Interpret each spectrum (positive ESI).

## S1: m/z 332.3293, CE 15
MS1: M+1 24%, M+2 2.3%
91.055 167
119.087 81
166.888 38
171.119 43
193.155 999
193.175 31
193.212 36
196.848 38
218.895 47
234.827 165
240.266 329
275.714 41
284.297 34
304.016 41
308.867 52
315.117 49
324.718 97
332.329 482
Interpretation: Best ion formula, uncertain: C23H42N+. Some main peaks are unassigned, so the spectrum may be mixed. Retention time: 636 s.

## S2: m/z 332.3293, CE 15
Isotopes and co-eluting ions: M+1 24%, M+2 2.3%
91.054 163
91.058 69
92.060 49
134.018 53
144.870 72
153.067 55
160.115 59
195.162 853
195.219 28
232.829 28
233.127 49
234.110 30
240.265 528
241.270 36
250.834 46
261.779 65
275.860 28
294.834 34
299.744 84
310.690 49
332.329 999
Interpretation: Best ion formula, uncertain: C23H42N+. Retention time: 637 s.

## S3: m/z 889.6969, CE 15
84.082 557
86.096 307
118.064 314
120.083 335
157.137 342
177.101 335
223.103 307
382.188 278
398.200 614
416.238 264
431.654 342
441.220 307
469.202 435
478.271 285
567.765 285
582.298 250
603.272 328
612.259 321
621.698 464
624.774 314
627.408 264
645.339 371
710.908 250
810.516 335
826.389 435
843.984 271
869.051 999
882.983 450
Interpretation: Not annotated. The spectrum may be mixed. Retention time: 639 s.

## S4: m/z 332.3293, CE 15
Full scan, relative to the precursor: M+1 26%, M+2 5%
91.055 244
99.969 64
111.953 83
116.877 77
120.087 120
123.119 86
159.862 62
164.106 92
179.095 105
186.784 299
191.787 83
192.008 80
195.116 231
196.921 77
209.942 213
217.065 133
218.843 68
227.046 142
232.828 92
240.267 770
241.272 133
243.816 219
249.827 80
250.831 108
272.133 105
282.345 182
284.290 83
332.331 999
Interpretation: Tentatively Benzyl-dimethyl-tetradecylammonium, CCCCCCCCCCCCCC[N+](C)(C)Cc1ccccc1 or a related isomer (C23H42N, [M]+). Retention time: 640 s.

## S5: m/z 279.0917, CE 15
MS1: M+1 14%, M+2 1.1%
93.974 42
111.048 79
129.070 135
134.095 52
148.993 108
154.076 62
156.892 96
159.032 50
159.868 35
166.076 50
170.028 156
171.034 269
171.865 240
173.049 233
173.054 125
174.053 31
183.037 133
193.094 38
199.936 31
201.045 999 C12H10OP+ (loss of C6H6)
201.250 63
202.050 294
203.050 42
251.108 37
279.092 836 precursor
Interpretation: [M+H]+ of C18H15OP; best candidate, uncertain: Triphenylphosphine oxide, O=P(c1ccccc1)(c1ccccc1)c1ccccc1. A better scan would help confirm this. Retention time: 640 s.
Candidates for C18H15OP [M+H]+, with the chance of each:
  58% Triphenylphosphine oxide, O=P(c1ccccc1)(c1ccccc1)c1ccccc1
  42% not listed

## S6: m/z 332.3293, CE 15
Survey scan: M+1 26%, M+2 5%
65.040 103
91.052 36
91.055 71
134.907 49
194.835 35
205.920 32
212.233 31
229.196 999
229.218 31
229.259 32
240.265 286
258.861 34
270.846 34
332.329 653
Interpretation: Best ion formula, uncertain: C23H42N+. Retention time: 640 s.

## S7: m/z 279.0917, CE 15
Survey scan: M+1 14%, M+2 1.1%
107.004 50
121.100 58
128.063 30
133.024 45
154.072 46
162.126 34
171.035 158
173.043 34
173.049 35
173.054 129
183.034 49
184.035 30
201.046 999 C12H10OP+ (loss of C6H6)
201.133 32
202.049 209
279.095 250 precursor
Interpretation: [M+H]+ of C18H15OP; best candidate, uncertain: Triphenylphosphine oxide, O=P(c1ccccc1)(c1ccccc1)c1ccccc1. A better scan would help confirm this. Retention time: 641 s.
Candidates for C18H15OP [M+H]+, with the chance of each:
  58% Triphenylphosphine oxide, O=P(c1ccccc1)(c1ccccc1)c1ccccc1
  42% not listed

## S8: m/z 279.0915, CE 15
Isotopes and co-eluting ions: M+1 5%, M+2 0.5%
93.072 35
131.873 48
133.981 38
134.100 40
134.970 61
137.096 58
142.072 35
154.074 74
155.873 40
171.037 118
171.864 35
172.861 54
173.052 127
174.054 43
183.037 154
183.103 53
193.123 43
200.065 43
201.046 999 C12H10OP+ (loss of C6H6)
201.180 67
202.045 73
202.051 58
209.134 109
213.897 54
223.112 48
239.896 54
240.275 38
279.088 281
Interpretation: [M+H]+ of C18H15OP; best candidate, uncertain: Triphenylphosphine oxide, O=P(c1ccccc1)(c1ccccc1)c1ccccc1. Likely class: Benzene and substituted derivatives. Retention time: 642 s.
Candidates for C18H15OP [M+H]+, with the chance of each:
  62% Triphenylphosphine oxide, O=P(c1ccccc1)(c1ccccc1)c1ccccc1
  38% not listed

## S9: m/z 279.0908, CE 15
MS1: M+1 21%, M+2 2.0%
77.040 94
94.878 93
145.068 46
153.070 37
167.067 47
171.034 41
171.865 44
173.051 139
175.006 38
183.034 68
184.040 44
189.068 40
201.046 999 C12H10OP+ (loss of C6H6)
202.046 37
202.050 98
203.045 74
212.943 48
216.049 38
230.976 32
235.070 57
279.091 627 precursor
Interpretation: [M+H]+ of C18H15OP; best candidate, uncertain: Triphenylphosphine oxide, O=P(c1ccccc1)(c1ccccc1)c1ccccc1. Likely class: Benzene and substituted derivatives. A better scan would help confirm this. Retention time: 643 s.
Candidates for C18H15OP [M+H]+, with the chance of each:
  58% Triphenylphosphine oxide, O=P(c1ccccc1)(c1ccccc1)c1ccccc1
  42% not listed

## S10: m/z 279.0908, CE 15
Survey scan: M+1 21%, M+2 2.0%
77.040 28
124.968 33
128.063 55
128.067 37
128.132 36
129.071 90
135.910 123
145.075 25
156.890 52
157.014 90
159.077 84
165.070 28
168.056 32
170.029 25
171.036 47
173.053 95
185.130 32
194.980 26
198.944 28
199.859 43
201.047 635 C12H10OP+ (loss of C6H6)
202.052 245
211.893 26
223.261 60
238.884 47
255.153 25
269.899 54
279.092 999 precursor
Interpretation: [M+H]+ of C18H15OP; best candidate, uncertain: Triphenylphosphine oxide, O=P(c1ccccc1)(c1ccccc1)c1ccccc1. Retention time: 644 s.
Candidates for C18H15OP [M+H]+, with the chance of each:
  62% Triphenylphosphine oxide, O=P(c1ccccc1)(c1ccccc1)c1ccccc1
  38% not listed

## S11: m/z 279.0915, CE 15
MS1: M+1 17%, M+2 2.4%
77.037 105
105.068 56
129.070 229
135.155 104
135.926 32
141.002 34
153.071 64
154.077 38
156.889 62
168.817 72
171.037 206
171.079 52
173.050 187
183.036 40
189.074 78
191.084 59
201.045 999 C12H10OP+ (loss of C6H6)
202.047 163
208.138 37
217.874 58
218.045 35
225.196 70
227.082 62
236.146 72
248.119 85
259.807 79
265.742 43
279.093 399 precursor
Interpretation: [M+H]+ of C18H15OP; best candidate, uncertain: Triphenylphosphine oxide, O=P(c1ccccc1)(c1ccccc1)c1ccccc1. Retention time: 645 s.
Candidates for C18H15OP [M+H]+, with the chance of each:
  66% Triphenylphosphine oxide, O=P(c1ccccc1)(c1ccccc1)c1ccccc1
  34% not listed

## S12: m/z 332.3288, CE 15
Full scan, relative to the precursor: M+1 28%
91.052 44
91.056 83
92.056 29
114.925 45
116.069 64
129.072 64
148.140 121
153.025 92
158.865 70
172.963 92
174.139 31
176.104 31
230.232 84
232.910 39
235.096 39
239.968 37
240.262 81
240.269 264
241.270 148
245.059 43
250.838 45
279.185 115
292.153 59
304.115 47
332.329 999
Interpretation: Composition C23H42N+; not identified further. A better scan would help confirm this. Retention time: 645 s.

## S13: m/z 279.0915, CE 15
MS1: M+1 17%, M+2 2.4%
67.055 45
77.038 73
95.004 65
95.081 32
95.084 100
111.878 50
152.059 85
163.110 143
170.032 118
171.036 324
173.052 323
175.061 90
177.866 80
201.045 999 C12H10OP+ (loss of C6H6)
202.048 316
202.054 72
203.056 38
211.149 50
226.063 68
248.989 38
249.151 78
265.155 38
279.094 978 precursor
Interpretation: [M+H]+ of C18H15OP; best candidate, uncertain: Triphenylphosphine oxide, O=P(c1ccccc1)(c1ccccc1)c1ccccc1. A better scan would help confirm this. Retention time: 646 s.
Candidates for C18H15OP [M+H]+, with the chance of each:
  58% Triphenylphosphine oxide, O=P(c1ccccc1)(c1ccccc1)c1ccccc1
  42% not listed

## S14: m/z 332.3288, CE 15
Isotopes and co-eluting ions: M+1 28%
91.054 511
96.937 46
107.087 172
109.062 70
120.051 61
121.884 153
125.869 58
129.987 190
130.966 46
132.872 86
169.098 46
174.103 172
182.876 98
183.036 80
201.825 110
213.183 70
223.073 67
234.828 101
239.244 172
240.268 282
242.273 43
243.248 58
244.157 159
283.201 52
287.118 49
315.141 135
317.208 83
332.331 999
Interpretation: Tentatively Benzyl-dimethyl-tetradecylammonium, CCCCCCCCCCCCCC[N+](C)(C)Cc1ccccc1 or a related isomer (C23H42N, [M]+). Retention time: 646 s.

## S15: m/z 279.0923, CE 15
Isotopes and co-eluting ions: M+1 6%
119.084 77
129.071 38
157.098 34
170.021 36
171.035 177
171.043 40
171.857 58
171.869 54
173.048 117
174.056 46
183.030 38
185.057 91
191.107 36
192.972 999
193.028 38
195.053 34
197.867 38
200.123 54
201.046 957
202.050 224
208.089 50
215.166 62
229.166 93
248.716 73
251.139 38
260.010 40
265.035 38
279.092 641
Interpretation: Composition C18H16OP+; not identified further. Retention time: 646 s.

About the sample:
Acquired on: Waters SYNAPT G2-S
